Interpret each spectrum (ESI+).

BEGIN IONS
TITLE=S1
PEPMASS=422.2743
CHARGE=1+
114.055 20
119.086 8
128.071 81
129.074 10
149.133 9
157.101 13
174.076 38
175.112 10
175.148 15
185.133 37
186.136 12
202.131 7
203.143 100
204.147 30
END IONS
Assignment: By mass alone: 157.101 C12H13+, 149.133 C11H17+, 114.055 C5H8NO2+. No formula scored well. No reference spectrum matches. Retention 38.7 min.

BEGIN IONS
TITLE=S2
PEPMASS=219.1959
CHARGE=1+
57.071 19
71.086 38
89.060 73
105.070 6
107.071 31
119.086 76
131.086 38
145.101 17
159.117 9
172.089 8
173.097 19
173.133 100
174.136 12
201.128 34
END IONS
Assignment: By mass alone: 107.071 C4H11O3+, 89.060 C4H9O2+, 71.086 C5H11+. Often a marker: 89.060 (polyethylene glycol unit); isomers are possible. No formula scored well. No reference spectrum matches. Retention 38.6 min.

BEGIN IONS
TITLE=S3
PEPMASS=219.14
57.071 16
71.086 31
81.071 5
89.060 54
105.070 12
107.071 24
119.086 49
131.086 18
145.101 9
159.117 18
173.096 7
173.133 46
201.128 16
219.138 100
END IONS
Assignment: By mass alone: 119.086 C9H11+, 89.060 C4H9O2+, 71.086 C5H11+. Often a marker: 89.060 (polyethylene glycol unit); isomers are possible. No formula scored well. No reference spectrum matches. Retention 38.8 min.

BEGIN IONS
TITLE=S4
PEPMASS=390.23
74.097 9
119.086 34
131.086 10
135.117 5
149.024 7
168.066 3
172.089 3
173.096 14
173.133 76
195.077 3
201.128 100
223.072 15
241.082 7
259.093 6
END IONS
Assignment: By mass alone: 131.086 C10H11+, 119.086 C9H11+, 74.097 C4H12N+. No formula scored well. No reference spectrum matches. Retention 39.0 min.

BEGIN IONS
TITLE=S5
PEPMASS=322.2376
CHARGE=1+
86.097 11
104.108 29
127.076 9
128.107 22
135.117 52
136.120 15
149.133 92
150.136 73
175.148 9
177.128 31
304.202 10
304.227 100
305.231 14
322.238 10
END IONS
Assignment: By mass alone: 149.133 C11H17+, 104.108 C5H14NO+, 86.097 C5H12N+. Often a marker: 104.108 (choline); isomers are possible. No formula scored well. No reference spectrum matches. Retention 38.8 min.

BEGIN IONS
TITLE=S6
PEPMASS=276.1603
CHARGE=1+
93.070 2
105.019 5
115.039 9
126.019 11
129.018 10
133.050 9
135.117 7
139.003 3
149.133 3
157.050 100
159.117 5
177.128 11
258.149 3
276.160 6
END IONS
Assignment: By mass alone: 126.019 C5H4NO3+, 115.039 C5H7O3+. No formula scored well. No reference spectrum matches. Retention 38.6 min.

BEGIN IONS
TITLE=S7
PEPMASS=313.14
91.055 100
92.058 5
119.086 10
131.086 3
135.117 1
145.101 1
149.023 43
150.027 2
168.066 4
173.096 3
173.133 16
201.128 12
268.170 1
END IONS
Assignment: By mass alone: 119.086 C9H11+, 91.055 C7H7+. Often a marker: 91.055 (benzyl or tropylium); isomers are possible. No formula scored well. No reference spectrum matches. Retention 38.9 min.

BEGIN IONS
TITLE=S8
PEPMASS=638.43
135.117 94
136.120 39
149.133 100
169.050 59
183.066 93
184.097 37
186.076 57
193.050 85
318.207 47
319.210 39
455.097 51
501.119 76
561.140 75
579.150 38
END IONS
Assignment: By mass alone: 149.133 C11H17+. No formula scored well. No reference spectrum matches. Retention 38.7 min.

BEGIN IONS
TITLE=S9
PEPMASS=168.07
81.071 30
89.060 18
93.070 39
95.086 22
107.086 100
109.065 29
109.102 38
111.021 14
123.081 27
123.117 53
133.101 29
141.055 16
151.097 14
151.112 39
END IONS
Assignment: By mass alone: 133.101 C10H13+, 107.086 C8H11+, 93.070 C7H9+. No formula scored well. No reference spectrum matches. Retention 38.6 min.

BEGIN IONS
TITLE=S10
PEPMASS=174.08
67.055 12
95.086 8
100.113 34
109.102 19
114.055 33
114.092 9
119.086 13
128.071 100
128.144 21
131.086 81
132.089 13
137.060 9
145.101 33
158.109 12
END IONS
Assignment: By mass alone: 109.102 C8H13+, 95.086 C7H11+, 67.055 C5H7+. No formula scored well. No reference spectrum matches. Retention 38.8 min.

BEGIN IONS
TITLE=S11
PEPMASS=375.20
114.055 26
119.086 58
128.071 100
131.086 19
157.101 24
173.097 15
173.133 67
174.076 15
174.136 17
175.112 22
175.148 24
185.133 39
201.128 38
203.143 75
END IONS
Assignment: By mass alone: 157.101 C12H13+, 119.086 C9H11+, 114.055 C5H8NO2+. No formula scored well. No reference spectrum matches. Retention 38.9 min.

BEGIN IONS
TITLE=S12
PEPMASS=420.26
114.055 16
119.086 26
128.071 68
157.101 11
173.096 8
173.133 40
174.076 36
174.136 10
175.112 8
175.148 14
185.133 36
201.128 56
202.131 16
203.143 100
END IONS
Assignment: By mass alone: 157.101 C12H13+, 119.086 C9H11+, 114.055 C5H8NO2+. No formula scored well. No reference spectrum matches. Retention 38.9 min.

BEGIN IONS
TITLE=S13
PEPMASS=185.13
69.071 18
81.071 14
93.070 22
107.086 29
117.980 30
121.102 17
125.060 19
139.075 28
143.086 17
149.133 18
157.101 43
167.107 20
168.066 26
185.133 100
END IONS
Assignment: The ion at 93.070 would be the monomer if this is a proton-bound dimer. By mass alone: 107.086 C8H11+, 93.070 C7H9+, 69.071 C5H9+. No formula scored well. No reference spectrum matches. Retention 38.7 min.

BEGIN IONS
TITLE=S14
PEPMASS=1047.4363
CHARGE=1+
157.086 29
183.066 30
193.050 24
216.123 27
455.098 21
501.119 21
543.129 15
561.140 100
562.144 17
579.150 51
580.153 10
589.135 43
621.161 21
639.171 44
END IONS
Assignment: No formula scored well. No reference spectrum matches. Retention 38.9 min.

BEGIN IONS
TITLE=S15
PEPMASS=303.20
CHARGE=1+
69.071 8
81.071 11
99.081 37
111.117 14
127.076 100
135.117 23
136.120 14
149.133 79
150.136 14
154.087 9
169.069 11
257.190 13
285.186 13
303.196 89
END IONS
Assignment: By mass alone: 111.117 C8H15+, 99.081 C6H11O+, 81.071 C6H9+. No formula scored well. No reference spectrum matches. Retention 38.7 min.

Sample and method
Source: Aspergillus aculeatus
MS platform: Q Exactive
Dataset: FAC-MS A terreus
MassIVE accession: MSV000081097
